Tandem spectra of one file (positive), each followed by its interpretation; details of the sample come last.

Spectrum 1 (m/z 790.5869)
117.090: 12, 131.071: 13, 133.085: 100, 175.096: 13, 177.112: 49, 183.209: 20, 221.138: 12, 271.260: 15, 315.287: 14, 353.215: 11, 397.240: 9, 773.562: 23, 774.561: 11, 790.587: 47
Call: Ion formula probably C39H84NO14+. Confidence 0.67. Elutes at 555 s.
Candidates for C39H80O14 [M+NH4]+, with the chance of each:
CCCCCCCCCCCCCOCCOCCOCCOCCOCCOCCOCCOCCOCCOCCOCCOCCOCCO: 0.22
CC(C)CCCCCCCCCCOCCOCCOCCOCCOCCOCCOCCOCCOCCOCCOCCOCCOCCO: 0.04
not listed: 0.74
Peak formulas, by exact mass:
117.090 = C6H13O2+
131.071 = C6H11O3+
133.085 = C6H13O3+
175.096 = C8H15O4+
177.112 = C8H17O4+
183.209 = C13H27+
221.138 = C10H21O5+
271.260 = C17H35O2+
315.287 = C19H39O3+
353.215 = C16H33O8+
773.562 = C39H81O14+ (NH3 lost)
774.561 = C38H80NO14+ (CH4 lost)
790.587 = C39H84NO14+ precursor

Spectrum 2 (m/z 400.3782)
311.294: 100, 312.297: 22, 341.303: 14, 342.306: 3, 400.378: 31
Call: Ion formula probably C24H50NO3+. Confidence 0.86. Elutes at 537 s.
Candidates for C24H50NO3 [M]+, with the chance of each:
2-hydroxyethyl-dimethyl-(2-octadecanoyloxyethyl)azanium, CCCCCCCCCCCCCCCCCC(=O)OCC[N+](C)(C)CCO: 0.45
not listed: 0.55
Peak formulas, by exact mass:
311.294 = C20H39O2+ (C4H11NO lost)
341.303 = C21H41O3+ (C3H9N lost)
400.378 = C24H50NO3+ precursor

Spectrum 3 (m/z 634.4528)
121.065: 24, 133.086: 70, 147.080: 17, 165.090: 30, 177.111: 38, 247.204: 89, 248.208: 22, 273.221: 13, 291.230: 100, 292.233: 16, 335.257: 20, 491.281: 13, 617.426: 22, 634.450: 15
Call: Tentatively Nonoxynol-9, CCCCCCCCCc1ccc(OCCOCCOCCOCCOCCOCCOCCOCCOCCO)cc1 (C33H60O10, [M+NH4]+). Likely class: Phenol ethers. Confidence 0.53. Elutes at 522 s.
Candidates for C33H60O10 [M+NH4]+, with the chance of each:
Nonoxynol-9, CCCCCCCCCc1ccc(OCCOCCOCCOCCOCCOCCOCCOCCOCCO)cc1: 0.53
CCC(C)CCC(CC)c1ccc(OCCOCCOCCOCCOCCOCCOCCOCCOCCO)cc1: 0.07
CCC(C)CC(C)(CC)c1ccc(OCCOCCOCCOCCOCCOCCOCCOCCOCCO)cc1: 0.06
CCCCCCC(C)(C)c1ccc(OCCOCCOCCOCCOCCOCCOCCOCCOCCO)cc1: 0.05
not listed: 0.29
Peak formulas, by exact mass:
121.065 = C8H9O+
133.086 = C6H13O3+
147.080 = C10H11O+
165.090 = C10H13O2+
177.111 = C8H17O4+
247.204 = C17H27O+
273.221 = C19H29O+
291.230 = C19H31O2+
335.257 = C21H35O3+
491.281 = C24H43O10+
617.426 = C33H61O10+ (NH3 lost)
634.450 = C33H64NO10+ precursor

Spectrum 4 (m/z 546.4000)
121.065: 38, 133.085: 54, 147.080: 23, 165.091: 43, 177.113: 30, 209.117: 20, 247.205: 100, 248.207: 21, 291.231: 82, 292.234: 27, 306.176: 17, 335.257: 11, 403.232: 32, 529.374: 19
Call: Tentatively CCCCCCCCCc1ccc(OCCOCCOCCOCCOCCOCCOCCO)cc1 or a related isomer (C29H52O8, [M+NH4]+). Confidence 0.51. Elutes at 522 s.
Candidates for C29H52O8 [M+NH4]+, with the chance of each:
CCCCCCCCCc1ccc(OCCOCCOCCOCCOCCOCCOCCO)cc1: 0.21
CCCCCCC(C)(C)c1ccc(OCCOCCOCCOCCOCCOCCOCCO)cc1: 0.17
not listed: 0.62
Peak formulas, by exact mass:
121.065 = C8H9O+
147.080 = C10H11O+
165.091 = C10H13O2+
209.117 = C12H17O3+
247.205 = C17H27O+
291.231 = C19H31O2+
403.232 = C20H35O8+
529.374 = C29H53O8+ (NH3 lost)

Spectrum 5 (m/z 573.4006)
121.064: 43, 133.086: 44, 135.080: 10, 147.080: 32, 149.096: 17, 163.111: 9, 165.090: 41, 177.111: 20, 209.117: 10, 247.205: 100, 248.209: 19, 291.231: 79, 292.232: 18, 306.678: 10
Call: Tentatively CCCCCCCCCc1ccc(OCCOCCOCCOCCOCCOCCOCCOCCO)cc1 (C31H56O9, [M+H]+). Likely class: Phenol ethers. Confidence 0.52. Elutes at 523 s.
Candidates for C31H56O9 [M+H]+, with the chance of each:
CCCCCCCCCc1ccc(OCCOCCOCCOCCOCCOCCOCCOCCO)cc1: 0.52
CCCCCCC(C)(C)c1ccc(OCCOCCOCCOCCOCCOCCOCCOCCO)cc1: 0.03
CCC(C)CCC(CC)c1ccc(OCCOCCOCCOCCOCCOCCOCCOCCO)cc1: 0.03
not listed: 0.42
Peak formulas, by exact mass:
121.064 = C8H9O+
135.080 = C9H11O+
147.080 = C10H11O+
149.096 = C10H13O+
163.111 = C11H15O+
165.090 = C10H13O2+
209.117 = C12H17O3+
247.205 = C17H27O+
291.231 = C19H31O2+

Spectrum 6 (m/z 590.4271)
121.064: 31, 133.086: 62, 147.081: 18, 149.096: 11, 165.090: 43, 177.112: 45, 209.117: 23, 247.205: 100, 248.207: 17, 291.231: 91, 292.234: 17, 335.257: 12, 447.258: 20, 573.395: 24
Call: Tentatively CCCCCCCCCc1ccc(OCCOCCOCCOCCOCCOCCOCCOCCO)cc1 or a related isomer (C31H56O9, [M+NH4]+). Likely class: Benzene and substituted derivatives. Confidence 0.52. Elutes at 523 s.
Candidates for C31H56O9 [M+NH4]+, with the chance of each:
CCCCCCC(C)(C)c1ccc(OCCOCCOCCOCCOCCOCCOCCOCCO)cc1: 0.19
CCCCCCCCCc1ccc(OCCOCCOCCOCCOCCOCCOCCOCCO)cc1: 0.19
not listed: 0.62
Peak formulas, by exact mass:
121.064 = C8H9O+
147.081 = C10H11O+
149.096 = C10H13O+
165.090 = C10H13O2+
209.117 = C12H17O3+
247.205 = C17H27O+
291.231 = C19H31O2+
447.258 = C22H39O9+
573.395 = C31H57O9+ (NH3 lost)

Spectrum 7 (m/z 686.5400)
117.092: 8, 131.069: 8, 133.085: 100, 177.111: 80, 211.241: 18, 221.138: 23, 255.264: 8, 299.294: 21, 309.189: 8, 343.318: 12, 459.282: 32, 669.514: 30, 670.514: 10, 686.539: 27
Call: Likely formula C35H72O11 ([M+NH4]+, ion C35H76NO11+). A better scan would help confirm this. Confidence 0.76. Elutes at 611 s.
Candidates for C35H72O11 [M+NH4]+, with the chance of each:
CCCCCCCCCCCCCCCOCCOCCOCCOCCOCCOCCOCCOCCOCCOCCO: 0.33
not listed: 0.67
Peak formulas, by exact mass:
117.092 = C6H13O2+
131.069 = C6H11O3+
133.085 = C6H13O3+
177.111 = C8H17O4+
211.241 = C15H31+
221.138 = C10H21O5+
299.294 = C19H39O2+
309.189 = C14H29O7+
343.318 = C21H43O3+
459.282 = C20H43O11+
669.514 = C35H73O11+ (NH3 lost)
686.539 = C35H76NO11+ precursor

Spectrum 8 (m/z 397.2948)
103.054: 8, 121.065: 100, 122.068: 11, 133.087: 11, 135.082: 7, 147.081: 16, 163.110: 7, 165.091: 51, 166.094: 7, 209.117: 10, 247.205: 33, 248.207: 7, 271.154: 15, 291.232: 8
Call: Tentative formulas, best first: C23H41O5+ (score 0.59, explains 85%). The first would be C23H40O5 as [M+H]+. Assuming C23H41O5+: fragments: 291.232 C19H31O2+, 271.154 C14H23O5+, 247.205 C17H27O+, 209.117 C12H17O3+, 165.091 C10H13O2+, 163.110 C11H15O+, 147.081 C10H11O+, 135.082 C9H11O+, 121.065 C8H9O+, 103.054 C8H7+. Elutes at 527 s.

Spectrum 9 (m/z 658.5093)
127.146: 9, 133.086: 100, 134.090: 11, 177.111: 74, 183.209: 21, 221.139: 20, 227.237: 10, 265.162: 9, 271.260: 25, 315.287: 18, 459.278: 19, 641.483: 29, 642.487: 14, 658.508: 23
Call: Tentatively C13-Alcohol-10-ethoxylate, CCCCCCCCCCCCCOCCOCCOCCOCCOCCOCCOCCOCCOCCOCCO or a related isomer (C33H68O11, [M+NH4]+). Likely class: Organooxygen compounds. Confidence 0.52. Elutes at 558 s.
Candidates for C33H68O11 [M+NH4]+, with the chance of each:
C13-Alcohol-10-ethoxylate, CCCCCCCCCCCCCOCCOCCOCCOCCOCCOCCOCCOCCOCCOCCO: 0.41
CC(C)CCCCCCCCCCOCCOCCOCCOCCOCCOCCOCCOCCOCCOCCO: 0.04
not listed: 0.55
Peak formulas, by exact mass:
127.146 = C9H19+
133.086 = C6H13O3+
177.111 = C8H17O4+
183.209 = C13H27+
221.139 = C10H21O5+
227.237 = C15H31O+
271.260 = C17H35O2+
315.287 = C19H39O3+
459.278 = C20H43O11+
641.483 = C33H69O11+ (NH3 lost)
658.508 = C33H72NO11+ precursor

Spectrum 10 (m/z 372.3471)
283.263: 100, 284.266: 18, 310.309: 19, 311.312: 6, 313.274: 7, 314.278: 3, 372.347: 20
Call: Likely formula C22H45NO3 ([M+H]+, ion C22H46NO3+). Confidence 0.81. Elutes at 497 s.
Candidates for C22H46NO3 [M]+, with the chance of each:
2-hexadecanoyloxyethyl-(2-hydroxyethyl)-dimethylazanium, CCCCCCCCCCCCCCCC(=O)OCC[N+](C)(C)CCO: 0.11
not listed: 0.89
Peak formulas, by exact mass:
283.263 = C18H35O2+ (C4H11NO lost)
310.309 = C20H40NO+ (C2H6O2 lost)
313.274 = C19H37O3+ (C3H9N lost)
372.347 = C22H46NO3+ precursor

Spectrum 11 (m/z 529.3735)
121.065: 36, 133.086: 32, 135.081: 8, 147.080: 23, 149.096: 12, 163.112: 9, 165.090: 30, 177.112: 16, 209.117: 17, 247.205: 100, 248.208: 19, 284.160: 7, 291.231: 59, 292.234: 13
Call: Tentatively CCCCCCCCCc1ccc(OCCOCCOCCOCCOCCOCCOCCO)cc1 or a related isomer (C29H52O8, [M+H]+). Confidence 0.50. Elutes at 522 s.
Candidates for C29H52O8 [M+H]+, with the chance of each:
CCCCCCCCCc1ccc(OCCOCCOCCOCCOCCOCCOCCO)cc1: 0.38
CCCCCCC(C)(C)c1ccc(OCCOCCOCCOCCOCCOCCOCCO)cc1: 0.07
CCCCCCCCCc1ccccc1OCCOCCOCCOCCOCCOCCOCCO: 0.05
not listed: 0.50
Peak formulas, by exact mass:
121.065 = C8H9O+
135.081 = C9H11O+
147.080 = C10H11O+
149.096 = C10H13O+
163.112 = C11H15O+
165.090 = C10H13O2+
209.117 = C12H17O3+
247.205 = C17H27O+
291.231 = C19H31O2+

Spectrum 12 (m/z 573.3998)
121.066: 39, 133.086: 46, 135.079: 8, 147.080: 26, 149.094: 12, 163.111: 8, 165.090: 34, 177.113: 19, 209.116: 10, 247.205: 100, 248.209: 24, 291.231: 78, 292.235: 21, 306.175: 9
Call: Tentatively CCCCCCCCCc1ccc(OCCOCCOCCOCCOCCOCCOCCOCCO)cc1 (C31H56O9, [M+H]+). Likely class: Phenol ethers. Confidence 0.51. Elutes at 520 s.
Candidates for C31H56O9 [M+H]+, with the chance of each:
CCCCCCCCCc1ccc(OCCOCCOCCOCCOCCOCCOCCOCCO)cc1: 0.51
CCCCCCC(C)(C)c1ccc(OCCOCCOCCOCCOCCOCCOCCOCCO)cc1: 0.03
CCC(C)CCC(CC)c1ccc(OCCOCCOCCOCCOCCOCCOCCOCCO)cc1: 0.03
not listed: 0.43
Peak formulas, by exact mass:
121.066 = C8H9O+
135.079 = C9H11O+
147.080 = C10H11O+
149.094 = C10H13O+
163.111 = C11H15O+
165.090 = C10H13O2+
209.116 = C12H17O3+
247.205 = C17H27O+
291.231 = C19H31O2+

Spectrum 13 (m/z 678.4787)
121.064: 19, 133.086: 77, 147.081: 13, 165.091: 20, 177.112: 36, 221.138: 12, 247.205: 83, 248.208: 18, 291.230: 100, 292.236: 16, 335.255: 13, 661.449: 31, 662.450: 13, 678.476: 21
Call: Tentatively CCCCCCCCCc1ccc(OCCOCCOCCOCCOCCOCCOCCOCCOCCOCCO)cc1 or a related isomer (C35H64O11, [M+NH4]+). Confidence 0.50. Elutes at 520 s.
Candidates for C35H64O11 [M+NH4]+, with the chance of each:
CCCCCCCCCc1ccc(OCCOCCOCCOCCOCCOCCOCCOCCOCCOCCO)cc1: 0.27
CCCCCCC(C)(C)c1ccc(OCCOCCOCCOCCOCCOCCOCCOCCOCCOCCO)cc1: 0.16
CC(C)CC(C)CC(C)c1ccc(OCCOCCOCCOCCOCCOCCOCCOCCOCCOCCO)cc1: 0.04
not listed: 0.53
Peak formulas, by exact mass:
121.064 = C8H9O+
133.086 = C6H13O3+
147.081 = C10H11O+
165.091 = C10H13O2+
177.112 = C8H17O4+
221.138 = C10H21O5+
247.205 = C17H27O+
291.230 = C19H31O2+
335.255 = C21H35O3+
661.449 = C35H65O11+ (NH3 lost)
678.476 = C35H68NO11+ precursor

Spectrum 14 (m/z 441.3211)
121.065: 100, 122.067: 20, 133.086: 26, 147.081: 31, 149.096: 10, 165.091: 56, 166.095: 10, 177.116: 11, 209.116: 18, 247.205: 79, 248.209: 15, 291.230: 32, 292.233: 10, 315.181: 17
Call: Tentatively CCCCCCCCCc1ccc(OCCOCCOCCOCCOCCO)cc1 or a related isomer (C25H44O6, [M+H]+). Likely class: Phenol ethers. Confidence 0.52. Elutes at 525 s.
Candidates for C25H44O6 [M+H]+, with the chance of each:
CCCCCCCCCc1ccc(OCCOCCOCCOCCOCCO)cc1: 0.21
CCCCCCC(C)(C)c1ccc(OCCOCCOCCOCCOCCO)cc1: 0.09
CCC(C)CCC(CC)c1ccc(OCCOCCOCCOCCOCCO)cc1: 0.04
not listed: 0.66
Peak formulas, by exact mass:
121.065 = C8H9O+
147.081 = C10H11O+
149.096 = C10H13O+
165.091 = C10H13O2+
209.116 = C12H17O3+
247.205 = C17H27O+
291.230 = C19H31O2+
315.181 = C16H27O6+

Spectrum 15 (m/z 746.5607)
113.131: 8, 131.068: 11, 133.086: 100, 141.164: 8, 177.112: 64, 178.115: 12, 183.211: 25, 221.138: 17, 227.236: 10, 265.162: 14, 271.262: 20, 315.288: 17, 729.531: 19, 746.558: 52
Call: Ion formula probably C37H80NO13+. Confidence 0.53. Elutes at 555 s.
Candidates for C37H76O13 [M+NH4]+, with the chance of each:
CCCCCCCCCCCCCOCCOCCOCCOCCOCCOCCOCCOCCOCCOCCOCCOCCO: 0.28
CC(C)CCCCCCCCCCOCCOCCOCCOCCOCCOCCOCCOCCOCCOCCOCCOCCO: 0.04
CCCCCCC(CCCCC)COCCOCCOCCOCCOCCOCCOCCOCCOCCOCCOCCOCCO: 0.03
not listed: 0.65
Peak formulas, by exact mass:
113.131 = C8H17+
133.086 = C6H13O3+
141.164 = C10H21+
177.112 = C8H17O4+
183.211 = C13H27+
221.138 = C10H21O5+
227.236 = C15H31O+
265.162 = C12H25O6+
271.262 = C17H35O2+
315.288 = C19H39O3+
729.531 = C37H77O13+ (NH3 lost)
746.558 = C37H80NO13+ precursor

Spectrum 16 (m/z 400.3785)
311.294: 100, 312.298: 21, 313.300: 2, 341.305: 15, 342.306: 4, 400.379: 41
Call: Likely formula C24H50NO3 ([M]+, ion C24H50NO3+). Confidence 0.81. Elutes at 533 s.
Peak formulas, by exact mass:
311.294 = C20H39O2+ (C4H11NO lost)
341.305 = C21H41O3+ (C3H9N lost)
400.379 = C24H50NO3+ precursor

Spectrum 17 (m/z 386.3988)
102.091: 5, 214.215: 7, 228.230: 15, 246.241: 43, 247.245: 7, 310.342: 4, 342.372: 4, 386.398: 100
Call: [M]+ of C24H52NO2; probably didecyl-bis(2-hydroxyethyl)azanium, CCCCCCCCCC[N+](CCO)(CCO)CCCCCCCCCC or a near isomer. Likely class: Organonitrogen compounds. Confidence 0.73. Elutes at 493 s.
Candidates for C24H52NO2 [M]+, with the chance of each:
didecyl-bis(2-hydroxyethyl)azanium, CCCCCCCCCC[N+](CCO)(CCO)CCCCCCCCCC: 0.73
not listed: 0.27
Peak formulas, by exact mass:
102.091 = C5H12NO+
214.215 = C13H28NO+
228.230 = C14H30NO+
246.241 = C14H32NO2+
342.372 = C22H48NO+ (C2H4O lost)
386.398 = C24H52NO2+ precursor

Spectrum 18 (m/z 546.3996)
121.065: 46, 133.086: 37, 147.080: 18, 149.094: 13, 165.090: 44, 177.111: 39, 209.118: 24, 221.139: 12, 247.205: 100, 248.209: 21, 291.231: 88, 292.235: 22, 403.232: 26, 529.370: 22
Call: Tentatively CCCCCCCCCc1ccc(OCCOCCOCCOCCOCCOCCOCCO)cc1 or a related isomer (C29H52O8, [M+NH4]+). Confidence 0.51. Elutes at 521 s.
Candidates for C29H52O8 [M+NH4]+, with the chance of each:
CCCCCCCCCc1ccc(OCCOCCOCCOCCOCCOCCOCCO)cc1: 0.21
CCCCCCC(C)(C)c1ccc(OCCOCCOCCOCCOCCOCCOCCO)cc1: 0.17
not listed: 0.62
Peak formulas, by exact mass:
121.065 = C8H9O+
147.080 = C10H11O+
149.094 = C10H13O+
165.090 = C10H13O2+
209.118 = C12H17O3+
247.205 = C17H27O+
291.231 = C19H31O2+
403.232 = C20H35O8+
529.370 = C29H53O8+ (NH3 lost)

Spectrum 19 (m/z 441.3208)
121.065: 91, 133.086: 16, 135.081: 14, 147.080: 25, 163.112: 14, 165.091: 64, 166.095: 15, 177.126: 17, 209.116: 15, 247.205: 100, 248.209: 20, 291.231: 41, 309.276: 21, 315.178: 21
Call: Tentatively CCCCCCCCCc1ccc(OCCOCCOCCOCCOCCO)cc1 or a related isomer (C25H44O6, [M+H]+). Likely class: Phenol ethers. Confidence 0.52. Elutes at 524 s.
Candidates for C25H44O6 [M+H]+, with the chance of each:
CCCCCCCCCc1ccc(OCCOCCOCCOCCOCCO)cc1: 0.21
CCCCCCC(C)(C)c1ccc(OCCOCCOCCOCCOCCO)cc1: 0.09
CCC(C)CCC(CC)c1ccc(OCCOCCOCCOCCOCCO)cc1: 0.04
not listed: 0.66
Peak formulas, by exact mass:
121.065 = C8H9O+
135.081 = C9H11O+
147.080 = C10H11O+
163.112 = C11H15O+
165.091 = C10H13O2+
177.126 = C12H17O+
209.116 = C12H17O3+
247.205 = C17H27O+
291.231 = C19H31O2+
309.276 = C20H37O2+
315.178 = C16H27O6+

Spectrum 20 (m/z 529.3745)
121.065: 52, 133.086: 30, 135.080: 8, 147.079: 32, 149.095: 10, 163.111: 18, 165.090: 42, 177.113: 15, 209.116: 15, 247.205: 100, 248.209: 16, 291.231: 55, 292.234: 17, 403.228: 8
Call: Tentatively CCCCCCCCCc1ccc(OCCOCCOCCOCCOCCOCCOCCO)cc1 or a related isomer (C29H52O8, [M+H]+). Confidence 0.50. Elutes at 525 s.
Candidates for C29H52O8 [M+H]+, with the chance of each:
CCCCCCCCCc1ccc(OCCOCCOCCOCCOCCOCCOCCO)cc1: 0.38
CCCCCCC(C)(C)c1ccc(OCCOCCOCCOCCOCCOCCOCCO)cc1: 0.07
CCCCCCCCCc1ccccc1OCCOCCOCCOCCOCCOCCOCCO: 0.05
not listed: 0.50
Peak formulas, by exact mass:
121.065 = C8H9O+
135.080 = C9H11O+
147.079 = C10H11O+
149.095 = C10H13O+
163.111 = C11H15O+
165.090 = C10H13O2+
209.116 = C12H17O3+
247.205 = C17H27O+
291.231 = C19H31O2+
403.228 = C20H35O8+

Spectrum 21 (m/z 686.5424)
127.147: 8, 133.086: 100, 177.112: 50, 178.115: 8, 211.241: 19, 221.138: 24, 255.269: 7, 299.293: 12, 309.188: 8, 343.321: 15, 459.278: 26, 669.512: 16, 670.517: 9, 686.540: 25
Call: Likely formula C35H72O11 ([M+NH4]+, ion C35H76NO11+). A better scan would help confirm this. Confidence 0.76. Elutes at 614 s.
Candidates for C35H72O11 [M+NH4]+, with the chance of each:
CCCCCCCCCCCCCCCOCCOCCOCCOCCOCCOCCOCCOCCOCCOCCO: 0.33
not listed: 0.67
Peak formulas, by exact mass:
127.147 = C9H19+
133.086 = C6H13O3+
177.112 = C8H17O4+
211.241 = C15H31+
221.138 = C10H21O5+
255.269 = C17H35O+
299.293 = C19H39O2+
343.321 = C21H43O3+
459.278 = C20H43O11+
669.512 = C35H73O11+ (NH3 lost)
670.517 = C34H72NO11+ (CH4 lost)
686.540 = C35H76NO11+ precursor

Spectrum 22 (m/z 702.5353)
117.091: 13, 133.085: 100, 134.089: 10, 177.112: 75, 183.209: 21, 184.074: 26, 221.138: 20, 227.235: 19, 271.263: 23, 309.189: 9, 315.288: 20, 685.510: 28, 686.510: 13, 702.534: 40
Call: Ion formula probably C35H76NO12+. Likely class: Organooxygen compounds. Confidence 0.81. Elutes at 557 s.
Peak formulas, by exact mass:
117.091 = C6H13O2+
133.085 = C6H13O3+
177.112 = C8H17O4+
183.209 = C13H27+
184.074 = C12H10NO+
221.138 = C10H21O5+
227.235 = C15H31O+
271.263 = C17H35O2+
309.189 = C14H29O7+
315.288 = C19H39O3+
685.510 = C35H73O12+ (NH3 lost)
702.534 = C35H76NO12+ precursor

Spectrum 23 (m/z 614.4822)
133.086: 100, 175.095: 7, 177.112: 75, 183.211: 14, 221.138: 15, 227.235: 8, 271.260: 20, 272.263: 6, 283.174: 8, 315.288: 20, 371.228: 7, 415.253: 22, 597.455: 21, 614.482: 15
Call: Tentatively CCCCCCCCCCCCCOCCOCCOCCOCCOCCOCCOCCOCCOCCO or a related isomer (C31H64O10, [M+NH4]+). Likely class: Organooxygen compounds. Confidence 0.51. Elutes at 560 s.
Candidates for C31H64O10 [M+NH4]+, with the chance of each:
CCCCCCCCCCCCCOCCOCCOCCOCCOCCOCCOCCOCCOCCO: 0.37
CC(C)CCCCCCCCCCOCCOCCOCCOCCOCCOCCOCCOCCOCCO: 0.06
CCCCCCCCCCC(C)COCCOCCOCCOCCOCCOCCOCCOCCOCCO: 0.04
not listed: 0.53
Peak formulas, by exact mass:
133.086 = C6H13O3+
175.095 = C8H15O4+
177.112 = C8H17O4+
183.211 = C13H27+
221.138 = C10H21O5+
227.235 = C15H31O+
271.260 = C17H35O2+
283.174 = C12H27O7+
315.288 = C19H39O3+
371.228 = C16H35O9+
415.253 = C18H39O10+
597.455 = C31H65O10+ (NH3 lost)
614.482 = C31H68NO10+ precursor

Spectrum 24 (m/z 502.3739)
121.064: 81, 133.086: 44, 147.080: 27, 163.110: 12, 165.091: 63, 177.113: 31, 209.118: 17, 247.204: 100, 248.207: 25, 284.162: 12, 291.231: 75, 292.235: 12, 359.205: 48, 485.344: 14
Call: Tentatively CCCCCCCCCc1ccc(OCCOCCOCCOCCOCCOCCO)cc1 or a related isomer (C27H48O7, [M+NH4]+). Likely class: Benzene and substituted derivatives. Confidence 0.51. Elutes at 526 s.
Candidates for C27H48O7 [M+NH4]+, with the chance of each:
CCCCCCCCCc1ccc(OCCOCCOCCOCCOCCOCCO)cc1: 0.37
CCCCCCC(C)(C)c1ccc(OCCOCCOCCOCCOCCOCCO)cc1: 0.29
CCC(C)CCC(CC)c1ccc(OCCOCCOCCOCCOCCOCCO)cc1: 0.04
not listed: 0.30
Peak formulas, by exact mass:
121.064 = C8H9O+
147.080 = C10H11O+
163.110 = C11H15O+
165.091 = C10H13O2+
209.118 = C12H17O3+
247.204 = C17H27O+
359.205 = C18H31O7+
485.344 = C27H49O7+ (NH3 lost)

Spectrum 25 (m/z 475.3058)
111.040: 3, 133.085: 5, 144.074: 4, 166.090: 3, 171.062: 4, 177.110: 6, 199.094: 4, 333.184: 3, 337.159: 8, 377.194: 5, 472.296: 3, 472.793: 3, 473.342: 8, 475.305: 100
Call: Ion formula probably C28H43O6+. Elutes at 550 s.

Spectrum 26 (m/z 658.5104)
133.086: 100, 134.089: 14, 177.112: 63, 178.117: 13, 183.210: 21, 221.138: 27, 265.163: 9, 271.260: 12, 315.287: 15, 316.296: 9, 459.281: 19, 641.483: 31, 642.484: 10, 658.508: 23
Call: Tentatively C13-Alcohol-10-ethoxylate, CCCCCCCCCCCCCOCCOCCOCCOCCOCCOCCOCCOCCOCCOCCO or a related isomer (C33H68O11, [M+NH4]+). Likely class: Organooxygen compounds. Confidence 0.52. Elutes at 561 s.
Candidates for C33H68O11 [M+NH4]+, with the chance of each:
C13-Alcohol-10-ethoxylate, CCCCCCCCCCCCCOCCOCCOCCOCCOCCOCCOCCOCCOCCOCCO: 0.41
CC(C)CCCCCCCCCCOCCOCCOCCOCCOCCOCCOCCOCCOCCOCCO: 0.04
not listed: 0.55
Peak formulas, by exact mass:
133.086 = C6H13O3+
177.112 = C8H17O4+
183.210 = C13H27+
221.138 = C10H21O5+
265.163 = C12H25O6+
271.260 = C17H35O2+
315.287 = C19H39O3+
459.281 = C20H43O11+
641.483 = C33H69O11+ (NH3 lost)
658.508 = C33H72NO11+ precursor

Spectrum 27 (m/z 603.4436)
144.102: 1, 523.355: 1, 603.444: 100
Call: Ion formula probably C31H64NaO9+. A better scan would help confirm this. Confidence 0.73. Elutes at 604 s.
Candidates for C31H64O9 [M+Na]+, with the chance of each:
CCCCCCCCCCCCCCCOCCOCCOCCOCCOCCOCCOCCOCCO: 0.23
CCCCCCCCCCCCCOCCOCCOCCOCCOCCOCCOCCOCCOCC: 0.11
CCCCCCCCCCCCOCC(C)OCC(C)OCC(C)OCCOCCOCCOCCOCCO: 0.04
CCCCCCCCCCCCCOCC(C)OCC(C)OCCOCCOCCOCCOCCOCCO: 0.04
not listed: 0.58

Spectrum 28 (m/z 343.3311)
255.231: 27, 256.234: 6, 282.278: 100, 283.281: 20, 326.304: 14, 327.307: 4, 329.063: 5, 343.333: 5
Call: Likely formula C20H42N2O2 ([M+H]+, ion C20H43N2O2+). Confidence 0.99. Elutes at 457 s.
Candidates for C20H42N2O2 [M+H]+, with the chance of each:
N-[2-(2-hydroxyethylamino)ethyl]hexadecanamide, CCCCCCCCCCCCCCCC(=O)NCCNCCO: 0.30
CCCCCCCCCCCCCCCC(=O)N(CCN)CCO (in silico): 0.09
not listed: 0.61
Peak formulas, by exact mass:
255.231 = C16H31O2+ (C4H12N2 lost)
282.278 = C18H36NO+ (C2H7NO lost)
326.304 = C20H40NO2+ (NH3 lost)
343.333 = C20H43N2O2+ precursor

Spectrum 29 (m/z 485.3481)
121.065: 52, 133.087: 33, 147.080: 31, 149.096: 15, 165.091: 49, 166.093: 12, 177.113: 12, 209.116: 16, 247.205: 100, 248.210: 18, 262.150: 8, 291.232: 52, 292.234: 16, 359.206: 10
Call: Tentatively CCCCCCCCCc1ccc(OCCOCCOCCOCCOCCOCCO)cc1 or a related isomer (C27H48O7, [M+H]+). Likely class: Phenol ethers. A better scan would help confirm this. Confidence 0.52. Elutes at 524 s.
Candidates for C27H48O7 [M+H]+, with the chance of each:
CCCCCCCCCc1ccc(OCCOCCOCCOCCOCCOCCO)cc1: 0.39
CCCCCCC(C)(C)c1ccc(OCCOCCOCCOCCOCCOCCO)cc1: 0.10
CCCCCCCCCc1ccccc1OCCOCCOCCOCCOCCOCCO: 0.08
CCC(C)CCC(CC)c1ccc(OCCOCCOCCOCCOCCOCCO)cc1: 0.04
not listed: 0.39
Peak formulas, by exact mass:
121.065 = C8H9O+
147.080 = C10H11O+
149.096 = C10H13O+
165.091 = C10H13O2+
209.116 = C12H17O3+
247.205 = C17H27O+
291.232 = C19H31O2+
359.206 = C18H31O7+

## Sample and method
Organism listed for the study: Homo sapiens
Instrument: maXis
Preparation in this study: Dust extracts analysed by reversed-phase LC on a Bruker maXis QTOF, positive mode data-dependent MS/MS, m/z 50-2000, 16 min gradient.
Health: no asthma
Material: child mattress dust
Project: Mattress Dust
Tags: asthma
Accession: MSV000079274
